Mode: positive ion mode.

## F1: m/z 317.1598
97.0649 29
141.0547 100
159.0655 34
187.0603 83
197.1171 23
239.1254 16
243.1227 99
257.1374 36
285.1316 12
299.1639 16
Ion C15H25O7+, likely [M+H]+ of C15H24O7; structure open. Confidence 0.89. Observed at 7.6 min.
Fragment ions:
- 97.0649: C6H9O+
- 141.0547: C7H9O3+ loss of C8H16O4
- 159.0655: C7H11O4+ loss of C8H14O3
- 187.0603: C8H11O5+ loss of C7H14O2
- 197.1171: C11H17O3+ loss of C4H8O4
- 243.1227: C12H19O5+ loss of C3H6O2

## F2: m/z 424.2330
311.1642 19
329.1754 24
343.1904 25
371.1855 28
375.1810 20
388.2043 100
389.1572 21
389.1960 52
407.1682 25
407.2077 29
Ion C22H34NO7+, likely [M+NH4]+ of C22H30O7; structure open. Confidence 0.94. Observed at 7.7 min.
Fragment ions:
- 311.1642: C20H23O3+ loss of C2H11NO4
- 329.1754: C20H25O4+ loss of C2H9NO3
- 343.1904: C21H27O4+ loss of CH7NO3
- 371.1855: C22H27O5+ loss of 2 H2O + NH3
- 375.1810: C21H27O6+ loss of CH7NO
- 389.1960: C22H29O6+ loss of H2O + NH3
- 407.2077: C22H31O7+ loss of NH3

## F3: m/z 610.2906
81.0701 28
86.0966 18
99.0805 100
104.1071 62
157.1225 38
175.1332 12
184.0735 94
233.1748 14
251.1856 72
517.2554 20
Low-mass fragments fit 157.1225 C9H17O2+, 104.1071 C5H14NO+, 99.0805 C6H11O+, 86.0966 C5H12N+, 81.0701 C6H9+. Often a marker: 104.1071 (choline); isomers are possible. Tentative formulas, best first: C32H46NNaO7P+, score 0.19. Observed at 7.7 min.

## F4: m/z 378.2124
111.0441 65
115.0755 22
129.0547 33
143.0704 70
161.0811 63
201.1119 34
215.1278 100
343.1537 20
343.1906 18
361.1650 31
Tentatively 9-[2-(5-carboxypentanoyloxy)ethoxy]-9-oxononanoic acid, O=C(O)CCCCCCCC(=O)OCCOC(=O)CCCCC(=O)O or a related isomer (C17H28O8, [M+NH4]+). Confidence 0.50. Observed at 7.9 min.
Fragment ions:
- 111.0441: C6H7O2+
- 115.0755: C6H11O2+
- 129.0547: C6H9O3+
- 143.0704: C7H11O3+
- 161.0811: C7H13O4+
- 201.1119: C10H17O4+ loss of C7H15NO4
- 215.1278: C11H19O4+ loss of C6H13NO4

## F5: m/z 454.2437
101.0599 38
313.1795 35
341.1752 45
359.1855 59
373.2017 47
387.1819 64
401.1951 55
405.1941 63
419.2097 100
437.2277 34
Ion C23H36NO8+, likely [M+NH4]+ of C23H32O8; structure open. Class: Prenol lipids. Confidence 0.95. Observed at 7.9 min.
Fragment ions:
- 101.0599: C5H9O2+
- 313.1795: C20H25O3+ loss of C3H11NO5
- 341.1752: C21H25O4+ loss of C2H11NO4
- 359.1855: C21H27O5+ loss of C2H9NO3
- 373.2017: C22H29O5+ loss of CH7NO3

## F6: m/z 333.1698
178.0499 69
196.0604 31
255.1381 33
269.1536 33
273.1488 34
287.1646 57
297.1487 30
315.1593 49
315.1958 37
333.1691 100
Composition C19H25O5+; not identified further. Confidence 1.00. Observed at 7.9 min.
Fragment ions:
- 255.1381: C17H19O2+ loss of C2H6O3
- 269.1536: C18H21O2+ loss of CH2O2 + H2O
- 273.1488: C17H21O3+ loss of C2H4O2
- 287.1646: C18H23O3+ loss of CH2O2
- 297.1487: C19H21O3+ loss of 2 H2O
- 315.1593: C19H23O4+ loss of H2O
- 333.1691: precursor

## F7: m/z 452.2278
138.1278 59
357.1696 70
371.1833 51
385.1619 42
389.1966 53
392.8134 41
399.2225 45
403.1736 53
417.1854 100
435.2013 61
Composition C23H34NO8+; not identified further. Confidence 1.00. Observed at 7.9 min.
Fragment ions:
- 357.1696: C21H25O5+ loss of C2H9NO3
- 389.1966: C22H29O6+ loss of CH5NO2
- 435.2013: C23H31O8+ loss of NH3

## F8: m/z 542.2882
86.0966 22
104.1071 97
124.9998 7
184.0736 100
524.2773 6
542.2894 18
Tentative formulas, best first: C27H45NO8P+, score 0.86. Under C27H45NO8P+: fragments: 524.2773 C27H43NO7P+, 184.0736 C5H15NO4P+, 124.9998 C2H6O4P+, 104.1071 C5H14NO+, 86.0966 C5H12N+. Observed at 7.9 min.

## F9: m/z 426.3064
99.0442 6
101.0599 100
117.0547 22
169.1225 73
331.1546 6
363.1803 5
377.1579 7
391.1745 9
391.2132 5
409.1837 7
Ion C20H44NO8+, likely [M+NH4]+ of C20H40O8; structure open. This scan alone may not settle the call. Confidence 0.89. Observed at 8.0 min.
Fragment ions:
- 99.0442: C5H7O2+
- 101.0599: C5H9O2+
- 117.0547: C5H9O3+
- 169.1225: C10H17O2+

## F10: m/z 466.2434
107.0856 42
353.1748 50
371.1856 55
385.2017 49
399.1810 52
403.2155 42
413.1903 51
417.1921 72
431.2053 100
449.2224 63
Ion C24H36NO8+, likely [M+NH4]+ of C24H32O8; structure open. Confidence 0.95. Observed at 8.0 min.
Fragment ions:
- 107.0856: C8H11+
- 353.1748: C22H25O4+ loss of C2H11NO4
- 371.1856: C22H27O5+ loss of C2H9NO3
- 385.2017: C23H29O5+ loss of CH7NO3
- 399.1810: C23H27O6+ loss of CH9NO2
- 417.1921: C23H29O7+ loss of CH7NO

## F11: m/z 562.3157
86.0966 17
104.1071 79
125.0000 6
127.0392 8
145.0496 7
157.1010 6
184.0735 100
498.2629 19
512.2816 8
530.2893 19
Losses from the precursor: CH4O to 530.2893. Low-mass fragments fit 157.1010 C12H13+, 145.0496 C6H9O4+, 127.0392 C6H7O3+, 104.1071 C5H14NO+, 86.0966 C5H12N+. Often a marker: 104.1071 (choline); isomers are possible. Tentative formulas, best first: C34H44NO6+, score 0.16; C27H49NO9P+, score 0.11. Observed at 8.0 min.

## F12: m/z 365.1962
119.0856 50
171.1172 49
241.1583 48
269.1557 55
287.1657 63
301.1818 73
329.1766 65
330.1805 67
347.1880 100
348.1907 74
Ion C20H29O6+, likely [M+H]+ of C20H28O6; structure open. Confidence 0.93. Observed at 8.0 min.
Fragment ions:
- 119.0856: C9H11+
- 171.1172: C13H15+ loss of C7H14O6
- 241.1583: C17H21O+ loss of C3H8O5

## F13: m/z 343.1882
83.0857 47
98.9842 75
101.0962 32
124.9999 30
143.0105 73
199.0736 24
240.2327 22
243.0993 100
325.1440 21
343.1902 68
Tentatively bis(2-butoxyethyl) 2-hydroxyethyl phosphate, CCCCOCCOP(=O)(OCCO)OCCOCCCC or a related isomer (C14H31O7P, [M+H]+). Confidence 0.51. Observed at 8.1 min.
Possible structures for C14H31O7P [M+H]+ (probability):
- 0.23 bis(2-butoxyethyl) 2-hydroxyethyl phosphate, CCCCOCCOP(=O)(OCCO)OCCOCCCC
- 0.77 other
Fragment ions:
- 83.0857: C6H11+
- 98.9842: H4O4P+
- 101.0962: C6H13O+
- 124.9999: C2H6O4P+
- 143.0105: C2H8O5P+
- 199.0736: C6H16O5P+ loss of C8H16O2
- 243.0993: C8H20O6P+ loss of C6H12O
- 343.1902: precursor

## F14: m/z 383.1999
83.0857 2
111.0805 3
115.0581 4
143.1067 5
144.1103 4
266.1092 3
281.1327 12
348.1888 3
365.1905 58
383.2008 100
Best ion formula, uncertain: C27H27O2+. Confidence 0.59. Observed at 8.2 min.
Fragment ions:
- 83.0857: C6H11+
- 111.0805: C7H11O+
- 143.1067: C8H15O2+
- 281.1327: C22H17+ loss of C5H10O2
- 365.1905: C27H25O+ loss of H2O
- 383.2008: precursor

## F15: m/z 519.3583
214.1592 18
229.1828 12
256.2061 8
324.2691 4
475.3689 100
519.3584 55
Ion C33H47N2O3+, likely [M+H]+ of C33H46N2O3; structure open. Confidence 0.73. Observed at 8.2 min.
Fragment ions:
- 214.1592: C15H20N+
- 229.1828: C16H23N+•
- 256.2061: C18H26N+
- 324.2691: C23H34N+ loss of C10H13NO3
- 475.3689: C32H47N2O+ loss of CO2
- 519.3584: precursor

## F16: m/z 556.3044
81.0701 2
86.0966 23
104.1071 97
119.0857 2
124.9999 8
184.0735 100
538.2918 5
Ion C28H47NO8P+, likely [M+H]+ of C28H46NO8P; structure open. Class: Glycerophospholipids. Confidence 0.73. Observed at 8.2 min.
Fragment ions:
- 86.0966: C5H12N+
- 104.1071: C5H14NO+
- 124.9999: C2H6O4P+
- 184.0735: C5H15NO4P+
- 538.2918: C28H45NO7P+ loss of H2O

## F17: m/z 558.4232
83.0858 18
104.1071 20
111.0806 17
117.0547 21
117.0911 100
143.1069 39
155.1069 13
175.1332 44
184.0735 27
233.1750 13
Likely PPG (9), CC(O)COC(C)COC(C)COC(C)COC(C)COC(C)COC(C)COC(C)COC(C)CO or a close isomer (C27H56O10, [M+NH4]+). Confidence 0.82. Observed at 8.2 min.
Possible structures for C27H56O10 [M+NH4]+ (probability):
- 0.35 PPG (9), CC(O)COC(C)COC(C)COC(C)COC(C)COC(C)COC(C)COC(C)COC(C)CO
- 0.65 other
Fragment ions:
- 83.0858: C6H11+
- 111.0806: C7H11O+
- 117.0547: C5H9O3+
- 117.0911: C6H13O2+
- 143.1069: C8H15O2+
- 155.1069: C9H15O2+
- 175.1332: C9H19O3+
- 184.0735: C9H12O4+•
- 233.1750: C12H25O4+

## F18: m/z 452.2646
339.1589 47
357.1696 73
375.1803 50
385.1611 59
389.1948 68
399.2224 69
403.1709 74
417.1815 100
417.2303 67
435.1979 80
Ion C24H38NO7+, likely [M+NH4]+ of C24H34O7; structure open. Confidence 0.95. Observed at 8.2 min.
Fragment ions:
- 339.1589: C21H23O4+ loss of C3H15NO3
- 357.1696: C21H25O5+ loss of C3H13NO2
- 375.1803: C21H27O6+ loss of C3H11NO

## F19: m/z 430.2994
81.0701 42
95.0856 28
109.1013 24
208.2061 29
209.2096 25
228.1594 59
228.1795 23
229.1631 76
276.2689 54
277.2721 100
Ion C22H41N2O6+, likely [M+H]+ of C22H40N2O6; structure open. What was isolated is the M+1 isotope of that ion. Confidence 0.82. Observed at 8.2 min.

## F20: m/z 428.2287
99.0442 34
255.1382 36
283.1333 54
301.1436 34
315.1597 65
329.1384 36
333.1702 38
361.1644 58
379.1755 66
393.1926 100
Ion C21H34NO8+, likely [M+NH4]+ of C21H30O8; structure open. Confidence 0.97. Observed at 8.3 min.
Fragment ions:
- 99.0442: C5H7O2+
- 283.1333: C18H19O3+ loss of C3H15NO5
- 301.1436: C18H21O4+ loss of C3H13NO4
- 315.1597: C19H23O4+ loss of C2H11NO4
- 329.1384: C19H21O5+ loss of C2H13NO3
- 333.1702: C19H25O5+ loss of C2H9NO3
- 361.1644: C20H25O6+ loss of CH9NO2
- 379.1755: C20H27O7+ loss of CH7NO

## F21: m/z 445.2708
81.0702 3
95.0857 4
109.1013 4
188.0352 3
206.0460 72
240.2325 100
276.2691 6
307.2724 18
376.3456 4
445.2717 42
Tentatively CCCCCCCCCCCC(=O)NCCC[N+](C)(C)CC(O)CS(=O)(=O)[O-] or a related isomer (C20H42N2O5S, [M+Na]+). Confidence 0.51. Observed at 8.3 min.
Possible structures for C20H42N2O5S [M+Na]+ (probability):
- 0.41 CCCCCCCCCCCC(=O)NCCC[N+](C)(C)CC(O)CS(=O)(=O)[O-]
- 0.59 other
Fragment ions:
- 240.2325: C15H30NO+
- 276.2691: C19H34N+ loss of CH8NNaO5S
- 307.2724: C17H36N2NaO+ loss of C3H6O4S
- 445.2717: precursor

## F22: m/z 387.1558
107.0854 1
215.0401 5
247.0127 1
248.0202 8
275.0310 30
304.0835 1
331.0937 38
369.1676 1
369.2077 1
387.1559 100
Best ion formula, uncertain: C21H27N2OS2+. Confidence 0.54. Observed at 8.3 min.
Fragment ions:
- 215.0401: C12H9NOS+•
- 248.0202: C12H10NOS2+ loss of C9H17N
- 275.0310: C13H11N2OS2+ loss of C8H16
- 331.0937: C17H19N2OS2+ loss of C4H8
- 387.1559: precursor

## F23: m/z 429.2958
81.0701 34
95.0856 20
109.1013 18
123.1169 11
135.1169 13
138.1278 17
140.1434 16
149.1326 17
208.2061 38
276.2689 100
Best ion formula, uncertain: C22H41N2O6+. Confidence 0.72. Observed at 8.3 min.
Fragment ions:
- 81.0701: C6H9+
- 95.0856: C7H11+
- 109.1013: C8H13+
- 123.1169: C9H15+
- 135.1169: C10H15+
- 138.1278: C9H16N+
- 140.1434: C9H18N+
- 149.1326: C11H17+
- 208.2061: C14H26N+
- 276.2689: C19H34N+ loss of C3H7NO6

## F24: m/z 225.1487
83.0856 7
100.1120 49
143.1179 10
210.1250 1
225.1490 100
Composition C13H21O3+; not identified further. This scan alone may not settle the call. Observed at 8.4 min.

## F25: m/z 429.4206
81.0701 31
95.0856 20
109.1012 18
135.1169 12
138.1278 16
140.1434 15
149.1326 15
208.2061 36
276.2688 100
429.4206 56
Tentatively CC(C)=CCNCCCCN(CC=C(C)C)CC1C(C)=CCC2C(C)(C)CCCC12C or a related isomer (C29H52N2, [M+H]+). Confidence 0.51. Observed at 8.4 min.
Possible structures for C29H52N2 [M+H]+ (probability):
- 0.19 CC(C)=CCNCCCCN(CC=C(C)C)CC1C(C)=CCC2C(C)(C)CCCC12C
- 0.10 CC(C)=CCCC(C)=CCCC(C)=CCNCCCCNCC=C(C)CCC=C(C)C (in silico)
- 0.71 other
Fragment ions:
- 81.0701: C6H9+
- 95.0856: C7H11+
- 109.1012: C8H13+
- 135.1169: C10H15+
- 138.1278: C9H16N+
- 140.1434: C9H18N+
- 149.1326: C11H17+
- 208.2061: C14H26N+
- 276.2688: C19H34N+ loss of C10H19N
- 429.4206: precursor

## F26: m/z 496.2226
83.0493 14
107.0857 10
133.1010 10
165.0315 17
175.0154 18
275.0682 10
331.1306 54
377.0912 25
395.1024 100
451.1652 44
Losses from the precursor: C2H7N to 451.1652. Low-mass fragments fit 133.1010 C10H13+, 107.0857 C8H11+, 83.0493 C5H7O+. Tentative formulas, best first: C21H40NO8P2+, score 0.27. Observed at 8.4 min.

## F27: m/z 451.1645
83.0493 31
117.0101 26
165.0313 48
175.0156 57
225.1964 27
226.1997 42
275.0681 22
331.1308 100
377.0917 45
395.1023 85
Best ion formula, uncertain: C19H33O8P2+. Confidence 0.61. Observed at 8.4 min.
Fragment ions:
- 83.0493: C5H7O+
- 165.0313: C5H10O4P+
- 175.0156: C6H8O4P+
- 377.0917: C15H23O7P2+ loss of C4H10O
- 395.1023: C15H25O8P2+ loss of C4H8

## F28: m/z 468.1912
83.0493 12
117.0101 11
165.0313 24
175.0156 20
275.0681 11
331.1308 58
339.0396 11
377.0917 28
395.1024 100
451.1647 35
Losses from the precursor: NH3 to 451.1647. Low-mass fragments fit 83.0493 C5H7O+. Observed at 8.4 min.

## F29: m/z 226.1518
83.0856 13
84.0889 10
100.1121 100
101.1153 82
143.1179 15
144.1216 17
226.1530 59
Composition C13H21O3+; not identified further. What was isolated is the M+1 isotope of that ion. Observed at 8.4 min.

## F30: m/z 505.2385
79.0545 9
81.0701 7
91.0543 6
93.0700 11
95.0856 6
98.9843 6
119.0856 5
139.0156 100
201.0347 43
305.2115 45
Low-mass fragments fit 119.0856 C9H11+, 95.0856 C7H11+, 93.0700 C7H9+, 91.0543 C7H7+, 81.0701 C6H9+, 79.0545 C6H7+. Observed at 8.4 min.

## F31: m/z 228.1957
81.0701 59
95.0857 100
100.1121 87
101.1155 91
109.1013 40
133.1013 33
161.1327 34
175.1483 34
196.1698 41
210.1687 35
Losses from the precursor: CH4O to 196.1698. Low-mass fragments fit 109.1013 C8H13+, 100.1121 C6H14N+, 95.0857 C7H11+, 81.0701 C6H9+. Observed at 8.4 min.

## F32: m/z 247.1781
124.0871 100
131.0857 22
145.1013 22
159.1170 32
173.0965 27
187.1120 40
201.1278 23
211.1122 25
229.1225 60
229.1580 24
Unassigned. Observed at 8.4 min.

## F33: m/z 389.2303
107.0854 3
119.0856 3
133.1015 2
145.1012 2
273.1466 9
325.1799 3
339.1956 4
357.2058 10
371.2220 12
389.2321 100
Best ion formula, uncertain: C21H34NaO5+. Confidence 0.53. Observed at 8.5 min.
Fragment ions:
- 107.0854: C8H11+
- 119.0856: C9H11+
- 133.1015: C10H13+
- 145.1012: C11H13+
- 273.1466: C15H22NaO3+ loss of C6H12O2
- 389.2321: precursor

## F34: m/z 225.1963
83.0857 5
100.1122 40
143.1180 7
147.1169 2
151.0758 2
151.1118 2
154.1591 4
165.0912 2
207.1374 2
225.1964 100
[M+H]+ of C13H24N2O, probably Dicyclohexylurea, O=C(NC1CCCCC1)NC1CCCCC1. Class: Organic carbonic acids and derivatives. Confidence 0.71. Observed at 8.5 min.
Possible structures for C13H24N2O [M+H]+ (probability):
- 0.71 Dicyclohexylurea, O=C(NC1CCCCC1)NC1CCCCC1
- 0.29 other
Fragment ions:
- 83.0857: C6H11+ loss of C7H14N2O
- 100.1122: C6H14N+ loss of C7H11NO
- 143.1180: C7H15N2O+ loss of C6H10
- 147.1169: C11H15+ loss of C2H10N2O
- 151.1118: C10H15O+ loss of C3H10N2
- 154.1591: C10H20N+ loss of C3H5NO
- 225.1964: precursor

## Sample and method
Source given for the study: Ocean Environmental Samples
Acquired on: Q Exactive
Run details: method: Q Exactive
Study: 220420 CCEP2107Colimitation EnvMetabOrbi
